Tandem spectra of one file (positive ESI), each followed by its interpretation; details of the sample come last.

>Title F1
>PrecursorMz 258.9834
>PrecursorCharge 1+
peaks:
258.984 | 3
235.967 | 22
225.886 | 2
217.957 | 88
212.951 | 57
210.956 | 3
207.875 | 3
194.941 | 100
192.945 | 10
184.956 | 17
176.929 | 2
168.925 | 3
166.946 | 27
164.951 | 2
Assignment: Reads as inorganic or metal-containing ion. Eluted at 3.3 min.

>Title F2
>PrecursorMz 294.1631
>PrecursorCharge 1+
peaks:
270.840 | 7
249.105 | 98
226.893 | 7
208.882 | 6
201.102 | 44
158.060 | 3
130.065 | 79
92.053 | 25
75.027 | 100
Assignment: Precursor loses C2H7N to 249.105. Formula candidates: C15H24N3OS+ 0.81. The first would be C15H23N3OS as [M+H]+. If C15H24N3OS+: main product ions: 249.105 C13H17N2OS+, 201.102 C12H13N2O+, 130.065 C9H8N+, 92.053 C3H10NS+, 75.027 C3H7S+. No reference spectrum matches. Eluted at 4.9 min.

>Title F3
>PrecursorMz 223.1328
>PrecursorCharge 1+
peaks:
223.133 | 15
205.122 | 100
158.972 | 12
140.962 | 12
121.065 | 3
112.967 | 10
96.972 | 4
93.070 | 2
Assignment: C13H19O3+; most likely C13H18O3 as [M+H]+. No structure assigned. Eluted at 6.5 min.
Fragment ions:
- 223.133 C13H19O3+ precursor
- 205.122 C13H17O2+ loss of H2O

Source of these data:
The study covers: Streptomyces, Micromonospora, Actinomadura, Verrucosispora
Acquired on: Q Exactive
Strain: PTE-079
Medium: medium A1
Material: bacterial culture crude extract
Time: 7 days
Extract: ethyl acetate
Method: Q Exactive, C18, positive mode
Title: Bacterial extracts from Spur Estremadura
